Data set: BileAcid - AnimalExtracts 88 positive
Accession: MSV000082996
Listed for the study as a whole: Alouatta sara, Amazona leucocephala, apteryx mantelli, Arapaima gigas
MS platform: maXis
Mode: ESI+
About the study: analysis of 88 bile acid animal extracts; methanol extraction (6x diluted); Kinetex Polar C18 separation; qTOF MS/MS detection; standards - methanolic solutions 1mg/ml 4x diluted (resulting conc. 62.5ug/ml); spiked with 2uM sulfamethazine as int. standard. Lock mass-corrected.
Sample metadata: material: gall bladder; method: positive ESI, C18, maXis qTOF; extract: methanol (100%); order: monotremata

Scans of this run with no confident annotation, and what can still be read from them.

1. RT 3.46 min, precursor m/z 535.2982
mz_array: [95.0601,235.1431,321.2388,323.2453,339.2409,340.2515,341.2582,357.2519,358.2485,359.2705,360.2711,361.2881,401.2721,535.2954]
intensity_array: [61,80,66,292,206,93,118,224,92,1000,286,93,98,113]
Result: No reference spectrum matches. No confident formula. Small ions: 95.0601 C5H7N2+.

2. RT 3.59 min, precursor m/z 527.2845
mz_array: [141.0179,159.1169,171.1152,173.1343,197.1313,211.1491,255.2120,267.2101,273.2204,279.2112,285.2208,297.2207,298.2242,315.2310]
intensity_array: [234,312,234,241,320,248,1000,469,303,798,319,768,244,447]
annotation: ["C6H5O4+","C12H15+",null,null,null,null,null,"C20H27+","C19H29O+","C21H27+","C20H29O+","C21H29O+",null,"C21H31O2+"]
Result: Likely formula C27H42O10 ([M+H]+, ion C27H43O10+).

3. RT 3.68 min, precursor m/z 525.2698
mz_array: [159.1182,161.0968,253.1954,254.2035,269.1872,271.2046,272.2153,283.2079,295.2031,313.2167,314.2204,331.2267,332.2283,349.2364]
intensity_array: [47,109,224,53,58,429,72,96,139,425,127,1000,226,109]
annotation: [null,"C11H13O+","C19H25+",null,null,"C19H27O+",null,null,null,"C21H29O2+",null,"C21H31O3+",null,"C21H33O4+"]
Result: Likely formula C27H40O10 ([M+H]+, ion C27H41O10+).
Possible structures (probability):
- CC12CC(=O)C3C(CCC4CC(OC5OC(C(=O)O)C(O)C(O)C5O)CCC43C)C1CCC2C(=O)CO as [M+H]+, p=0.17
- Cortolone-3-glucuronide, CC12CC(OC3OC(C(=O)O)C(O)C(O)C3O)CCC1CCC1C2C(=O)CC2(C)C1CCC2(O)C(O)CO as [M+H-H2O]+, p=0.11
- CC12CC(=O)C3C(CCC4CC(O)CCC43C)C1CCC2C(=O)COC1OC(C(=O)O)C(O)C(O)C1O as [M+H]+, p=0.10
- none of these, p=0.62

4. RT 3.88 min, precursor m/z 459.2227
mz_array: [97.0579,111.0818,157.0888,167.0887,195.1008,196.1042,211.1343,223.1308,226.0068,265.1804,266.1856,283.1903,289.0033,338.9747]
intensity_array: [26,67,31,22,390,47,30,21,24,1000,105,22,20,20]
annotation: [null,null,null,null,"C11H15O3+",null,null,null,null,"C16H25O3+",null,null,null,null]
Result: Tentative composition C22H35O10+.

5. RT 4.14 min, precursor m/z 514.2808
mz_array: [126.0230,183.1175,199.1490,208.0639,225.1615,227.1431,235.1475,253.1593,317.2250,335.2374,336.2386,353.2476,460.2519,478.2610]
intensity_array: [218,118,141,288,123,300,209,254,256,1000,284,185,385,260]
annotation: [null,"C14H15+","C15H19+","C7H14NO4S+",null,"C16H19O+","C18H19+","C18H21O+","C24H29+","C24H31O+",null,"C24H33O2+","C26H38NO4S+","C26H40NO5S+"]
Result: Tentatively 7-oxo-taurodeoxycholate, CC(CCC(=O)NCCS(=O)(=O)O)C1CCC2C3C(=O)CC4CC(O)CCC4(C)C3CC(O)C12C (C26H43NO7S, [M+H]+). Class: Steroids and steroid derivatives.
Possible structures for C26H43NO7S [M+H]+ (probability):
- 7-oxo-taurodeoxycholate, CC(CCC(=O)NCCS(=O)(=O)O)C1CCC2C3C(=O)CC4CC(O)CCC4(C)C3CC(O)C12C, p=0.52
- none of these, p=0.48

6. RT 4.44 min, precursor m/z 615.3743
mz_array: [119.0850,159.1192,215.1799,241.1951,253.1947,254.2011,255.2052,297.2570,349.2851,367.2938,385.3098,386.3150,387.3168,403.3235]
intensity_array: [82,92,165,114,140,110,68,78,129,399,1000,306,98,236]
annotation: ["C9H11+",null,"C16H23+","C18H25+","C19H25+",null,null,"C22H33+",null,null,"C26H41O2+",null,null,null]
Result: Likely formula C32H54O11 ([M+H]+, ion C32H55O11+).

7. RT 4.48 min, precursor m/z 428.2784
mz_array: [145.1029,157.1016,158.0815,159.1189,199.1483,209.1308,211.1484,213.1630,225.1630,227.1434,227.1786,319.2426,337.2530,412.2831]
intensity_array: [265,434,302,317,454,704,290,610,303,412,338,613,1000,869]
annotation: [null,"C12H13+","C7H12NO3+",null,"C15H19+",null,"C16H19+","C16H21+","C17H21+","C16H19O+","C17H23+","C24H31+","C24H33O+",null]
Result: Tentative composition C26H38NO4+. This ion alone may not settle the call.

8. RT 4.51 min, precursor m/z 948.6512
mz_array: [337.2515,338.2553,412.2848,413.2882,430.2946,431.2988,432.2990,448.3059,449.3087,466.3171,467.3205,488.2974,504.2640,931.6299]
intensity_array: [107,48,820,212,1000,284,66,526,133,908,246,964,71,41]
annotation: ["C24H33O+",null,"C26H38NO3+",null,"C26H40NO4+",null,null,"C26H42NO5+",null,"C26H44NO6+",null,null,"C33H34N3O2+",null]
Result: Likely glycocholic acid, CC(CCC(=O)NCC(=O)O)C1CCC2C3C(O)CC4CC(O)CCC4(C)C3CC(O)C12C (C26H43NO6, [2M+NH4]+). Class: Steroids and steroid derivatives. This ion alone may not settle the call.
